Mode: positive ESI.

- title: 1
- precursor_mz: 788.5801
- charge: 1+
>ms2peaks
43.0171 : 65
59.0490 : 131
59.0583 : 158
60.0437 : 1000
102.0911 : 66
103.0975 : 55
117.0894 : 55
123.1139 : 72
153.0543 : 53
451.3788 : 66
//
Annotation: Low-mass fragments fit 153.0543 C8H9O3+, 103.0975 C3H11N4+, 102.0911 C5H12NO+, 60.0437 C2H6NO+, 59.0490 C3H7O+, 43.0171 C2H3O+. Formula: undetermined. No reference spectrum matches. Retention 7.6 min.

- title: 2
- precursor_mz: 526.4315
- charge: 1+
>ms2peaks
89.0586 : 271
133.0855 : 1000
177.1096 : 452
283.1750 : 369 (C12H27O7+)
327.2015 : 708 (C14H31O8+)
327.7226 : 49
327.8603 : 104
465.3766 : 165 (C25H53O7+)
509.4048 : 461 (C27H57O8+)
526.4327 : 386 (C27H60NO8+ precursor)
//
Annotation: Ion C27H60NO8+, likely [M+NH4]+ of C27H56O8; structure open. Class: Organooxygen compounds. Retention 7.6 min.

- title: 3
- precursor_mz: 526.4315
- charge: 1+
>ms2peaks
45.0320 : 263
57.0678 : 264
87.0433 : 315 (C4H7O2+)
89.0583 : 424
133.0834 : 501
173.1311 : 141 (C13H17+)
177.1112 : 451
222.1115 : 159
283.1751 : 634 (C12H27O7+)
327.2011 : 1000 (C14H31O8+)
//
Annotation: Ion C27H60NO8+, likely [M+NH4]+ of C27H56O8; structure open. This scan alone may not settle the call. Retention 7.6 min.
Possible structures for C27H56O8 [M+NH4]+ (probability): CCCCCCCCCCCCCOCCOCCOCCOCCOCCOCCOCCO, p=10%; CCCCCCCCCCCC(C)OCCOCCOCCOCCOCCOCCOCCO (in silico), p=9%; CC(C)CCCCCCCCCCOCCOCCOCCOCCOCCOCCOCCO, p=4%; CCCCC(CCCC)(CCCC)OCCOCCOCCOCCOCCOCCOCCO, p=4%; not listed, p=73%

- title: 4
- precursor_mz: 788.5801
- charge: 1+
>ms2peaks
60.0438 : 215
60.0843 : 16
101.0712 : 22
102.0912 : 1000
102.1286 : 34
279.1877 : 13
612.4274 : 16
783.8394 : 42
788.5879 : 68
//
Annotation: Low-mass fragments fit 102.0912 C5H12NO+, 60.0438 C2H6NO+. Formula: undetermined. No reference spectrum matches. Retention 7.7 min.

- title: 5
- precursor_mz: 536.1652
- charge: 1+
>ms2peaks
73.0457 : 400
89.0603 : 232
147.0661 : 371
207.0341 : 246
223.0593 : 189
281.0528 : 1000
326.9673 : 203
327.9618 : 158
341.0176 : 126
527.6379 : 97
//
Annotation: Likely siloxane background ion. Retention 7.7 min.

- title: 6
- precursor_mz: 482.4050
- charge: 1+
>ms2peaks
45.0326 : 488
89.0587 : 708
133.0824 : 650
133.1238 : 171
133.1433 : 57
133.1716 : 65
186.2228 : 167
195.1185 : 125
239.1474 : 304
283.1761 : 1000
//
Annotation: The ion is C25H56NO7+. This scan alone may not settle the call. Retention 7.7 min.

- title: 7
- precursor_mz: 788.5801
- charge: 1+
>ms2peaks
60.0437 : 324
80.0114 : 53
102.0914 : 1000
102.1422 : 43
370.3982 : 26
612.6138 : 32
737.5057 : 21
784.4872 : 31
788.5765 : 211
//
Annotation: Low-mass fragments fit 102.0914 C5H12NO+, 60.0437 C2H6NO+. Formula: undetermined. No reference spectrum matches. Retention 7.7 min.

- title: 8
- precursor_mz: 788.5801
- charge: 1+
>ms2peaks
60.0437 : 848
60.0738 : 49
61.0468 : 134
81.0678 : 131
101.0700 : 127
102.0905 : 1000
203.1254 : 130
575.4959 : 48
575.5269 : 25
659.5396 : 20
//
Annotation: Low-mass fragments fit 101.0700 C4H9N2O+, 60.0437 C2H6NO+. Formula: undetermined. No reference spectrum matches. Retention 7.7 min.

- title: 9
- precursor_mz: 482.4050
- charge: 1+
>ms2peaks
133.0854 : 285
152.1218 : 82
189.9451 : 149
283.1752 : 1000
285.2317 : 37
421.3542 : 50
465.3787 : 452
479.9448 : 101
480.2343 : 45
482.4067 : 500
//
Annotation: Losses from the precursor: NH3 to 465.3787. Ranked ion formulas (unconfirmed): C29H53N3NaO+ 0.08. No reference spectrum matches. Retention 7.8 min.

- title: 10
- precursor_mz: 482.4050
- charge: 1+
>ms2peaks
43.0547 : 353 (C3H7+)
45.0326 : 910 (C2H5O+)
89.0590 : 1000
133.0855 : 712
186.2199 : 50 (C12H28N+)
239.1488 : 539 (C10H23O6+)
239.2144 : 43
283.1737 : 377 (C12H27O7+)
284.2581 : 47
386.1577 : 51
//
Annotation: Ion C25H56NO7+, likely [M+NH4]+ of C25H52O7; structure open. Class: Organooxygen compounds. Retention 7.8 min.
Possible structures for C25H52O7 [M+NH4]+ (probability): CCCCCCCCCCCCCOCCOCCOCCOCCOCCOCCO, p=12%; CCCCCCCCCCCC(C)OCCOCCOCCOCCOCCOCCO (in silico), p=7%; not listed, p=81%

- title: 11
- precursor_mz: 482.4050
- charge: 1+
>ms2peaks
45.0326 : 1000 (C2H5O+)
45.0597 : 40
45.9474 : 54
57.0695 : 294 (C4H9+)
89.0594 : 587
//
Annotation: Best ion formula, uncertain: C25H56NO7+. Retention 7.8 min.

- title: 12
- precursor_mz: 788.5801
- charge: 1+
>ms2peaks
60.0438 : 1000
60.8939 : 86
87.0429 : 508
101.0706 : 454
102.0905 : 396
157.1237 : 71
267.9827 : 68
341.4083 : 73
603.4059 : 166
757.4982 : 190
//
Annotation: Low-mass fragments fit 101.0706 C4H9N2O+, 87.0429 C4H7O2+, 60.0438 C2H6NO+. Formula: undetermined. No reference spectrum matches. Retention 7.8 min.

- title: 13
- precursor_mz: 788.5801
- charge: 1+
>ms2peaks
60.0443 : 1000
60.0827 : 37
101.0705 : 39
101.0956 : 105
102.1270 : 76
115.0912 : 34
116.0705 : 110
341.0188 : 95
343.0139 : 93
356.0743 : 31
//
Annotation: Low-mass fragments fit 116.0705 C5H10NO2+, 102.1270 C6H16N+, 60.0443 C2H6NO+. Formula: undetermined. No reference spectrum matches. Retention 7.8 min.

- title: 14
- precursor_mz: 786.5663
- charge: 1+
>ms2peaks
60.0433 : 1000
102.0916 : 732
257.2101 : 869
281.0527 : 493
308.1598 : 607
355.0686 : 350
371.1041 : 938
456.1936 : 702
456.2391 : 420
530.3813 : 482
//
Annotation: Low-mass fragments fit 102.0916 C5H12NO+, 60.0433 C2H6NO+. Formula: undetermined. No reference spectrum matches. Retention 7.8 min.

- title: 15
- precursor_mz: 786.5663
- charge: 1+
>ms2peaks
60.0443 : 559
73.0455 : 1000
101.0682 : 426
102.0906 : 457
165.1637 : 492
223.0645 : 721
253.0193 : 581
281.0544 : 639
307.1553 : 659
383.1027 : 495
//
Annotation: Low-mass fragments fit 165.1637 C12H21+, 60.0443 C2H6NO+. Formula: undetermined. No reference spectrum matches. Retention 7.8 min.

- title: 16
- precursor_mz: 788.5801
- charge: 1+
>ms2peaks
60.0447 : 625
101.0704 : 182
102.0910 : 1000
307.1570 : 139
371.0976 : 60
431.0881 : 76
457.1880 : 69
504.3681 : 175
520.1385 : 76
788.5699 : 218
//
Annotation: Low-mass fragments fit 101.0704 C4H9N2O+, 60.0447 C2H6NO+. Formula: undetermined. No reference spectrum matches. Retention 7.8 min.

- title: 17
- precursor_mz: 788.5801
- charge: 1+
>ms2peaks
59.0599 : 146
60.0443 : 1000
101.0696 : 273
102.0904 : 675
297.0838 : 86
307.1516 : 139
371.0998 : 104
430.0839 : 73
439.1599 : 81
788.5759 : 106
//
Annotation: Low-mass fragments fit 101.0696 C4H9N2O+, 60.0443 C2H6NO+, 59.0599 C2H7N2+. Formula: undetermined. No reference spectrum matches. Retention 7.8 min.

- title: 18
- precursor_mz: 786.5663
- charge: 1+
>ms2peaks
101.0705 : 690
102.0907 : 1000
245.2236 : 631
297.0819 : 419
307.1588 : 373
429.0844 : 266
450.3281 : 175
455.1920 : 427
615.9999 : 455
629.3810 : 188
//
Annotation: Best ion formula, uncertain: C43H81NO9P+. This scan alone may not settle the call. Retention 7.9 min.

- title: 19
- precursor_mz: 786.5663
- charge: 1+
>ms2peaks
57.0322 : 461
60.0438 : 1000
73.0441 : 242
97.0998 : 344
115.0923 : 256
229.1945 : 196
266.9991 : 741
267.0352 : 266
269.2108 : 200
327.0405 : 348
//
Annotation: Best ion formula, uncertain: C43H81NO9P+. This scan alone may not settle the call. Retention 7.9 min.

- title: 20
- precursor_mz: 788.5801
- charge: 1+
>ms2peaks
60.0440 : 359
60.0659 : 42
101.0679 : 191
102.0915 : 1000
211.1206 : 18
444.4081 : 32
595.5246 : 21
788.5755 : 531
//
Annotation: Low-mass fragments fit 102.0915 C5H12NO+, 60.0440 C2H6NO+. Formula: undetermined. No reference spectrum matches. Retention 7.9 min.

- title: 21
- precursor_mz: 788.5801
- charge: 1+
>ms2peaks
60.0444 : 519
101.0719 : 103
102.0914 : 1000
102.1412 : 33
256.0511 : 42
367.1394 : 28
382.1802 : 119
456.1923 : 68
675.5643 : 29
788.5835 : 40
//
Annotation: Low-mass fragments fit 102.0914 C5H12NO+, 60.0444 C2H6NO+. Formula: undetermined. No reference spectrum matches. Retention 7.9 min.

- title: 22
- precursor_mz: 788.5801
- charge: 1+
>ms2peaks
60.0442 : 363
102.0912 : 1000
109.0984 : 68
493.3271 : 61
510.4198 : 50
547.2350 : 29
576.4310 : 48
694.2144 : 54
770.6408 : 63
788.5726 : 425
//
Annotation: Low-mass fragments fit 102.0912 C5H12NO+, 60.0442 C2H6NO+. Formula: undetermined. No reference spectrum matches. Retention 7.9 min.

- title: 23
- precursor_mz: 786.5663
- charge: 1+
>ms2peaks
60.0448 : 1000 (C2H6NO+)
313.2723 : 423 (C19H37O3+)
420.0778 : 110
539.3871 : 554 (C31H56O5P+)
575.4985 : 404 (C37H67O4+)
619.4342 : 599 (C33H64O8P+)
694.1409 : 151
768.6084 : 244
781.9135 : 106
786.5606 : 855 (C43H81NO9P+ precursor)
//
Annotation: Probably PS 37:1, C43H82NO10P, as [M+H-H2O]+. This scan alone may not settle the call. Retention 7.9 min.

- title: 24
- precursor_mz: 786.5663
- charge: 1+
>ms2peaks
60.0437 : 1000 (C2H6NO+)
102.0918 : 526 (C5H12NO+)
102.1226 : 19
307.1538 : 88 (C17H23O5+)
313.2744 : 255 (C22H35N+•)
383.7725 : 34
403.2821 : 502 (C25H39O4+)
403.3463 : 34
403.3834 : 45
480.3895 : 54
//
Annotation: Probably PS 37:1, C43H82NO10P, as [M+H-H2O]+. This scan alone may not settle the call. Retention 7.9 min.

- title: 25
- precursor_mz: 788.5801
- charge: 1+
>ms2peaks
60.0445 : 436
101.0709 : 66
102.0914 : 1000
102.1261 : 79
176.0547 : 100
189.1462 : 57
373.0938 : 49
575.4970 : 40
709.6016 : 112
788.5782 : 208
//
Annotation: Low-mass fragments fit 102.0914 C5H12NO+, 101.0709 C4H9N2O+, 60.0445 C2H6NO+. Formula: undetermined. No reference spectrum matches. Retention 8.0 min.

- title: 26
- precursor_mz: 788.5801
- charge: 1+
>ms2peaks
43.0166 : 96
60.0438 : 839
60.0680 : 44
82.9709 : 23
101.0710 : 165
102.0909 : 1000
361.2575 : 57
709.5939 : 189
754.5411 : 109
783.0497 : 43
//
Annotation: Low-mass fragments fit 101.0710 C4H9N2O+, 60.0438 C2H6NO+, 43.0166 C2H3O+. Formula: undetermined. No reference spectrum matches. Retention 8.0 min.

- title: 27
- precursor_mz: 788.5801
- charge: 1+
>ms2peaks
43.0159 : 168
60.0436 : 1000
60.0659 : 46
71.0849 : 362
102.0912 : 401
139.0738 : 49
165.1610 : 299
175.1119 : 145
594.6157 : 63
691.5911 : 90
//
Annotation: Low-mass fragments fit 102.0912 C5H12NO+, 71.0849 C5H11+, 60.0436 C2H6NO+. Formula: undetermined. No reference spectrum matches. Retention 8.0 min.

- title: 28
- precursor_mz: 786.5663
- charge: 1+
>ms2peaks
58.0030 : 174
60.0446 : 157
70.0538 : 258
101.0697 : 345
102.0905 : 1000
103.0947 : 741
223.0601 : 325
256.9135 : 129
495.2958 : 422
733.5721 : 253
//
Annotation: Best ion formula, uncertain: C43H81NO9P+. This scan alone may not settle the call. Retention 8.0 min.

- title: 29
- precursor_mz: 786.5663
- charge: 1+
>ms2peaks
60.0437 : 1000 (C2H6NO+)
60.0843 : 46
101.0723 : 86
101.8998 : 105
125.0960 : 236 (C8H13O+)
170.0035 : 41
190.0583 : 54
275.2672 : 281
501.3191 : 55
550.4612 : 37
//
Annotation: Probably PS 37:1, C43H82NO10P, as [M+H-H2O]+. This scan alone may not settle the call. Retention 8.0 min.

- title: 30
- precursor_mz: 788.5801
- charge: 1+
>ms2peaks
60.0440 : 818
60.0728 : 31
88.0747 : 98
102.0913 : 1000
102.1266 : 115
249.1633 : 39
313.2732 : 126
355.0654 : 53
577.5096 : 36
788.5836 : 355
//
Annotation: Low-mass fragments fit 102.1266 C6H16N+, 102.0913 C5H12NO+, 88.0747 C4H10NO+, 60.0440 C2H6NO+. Formula: undetermined. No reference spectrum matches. Retention 8.0 min.

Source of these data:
Species: Thapsia garganica
Preparation in this study: Tissues snap frozen, stored at -20C, extracted and analysed by LC-MS on an Agilent 6545 Q-TOF.
Title: Thapsia Chemical Defense
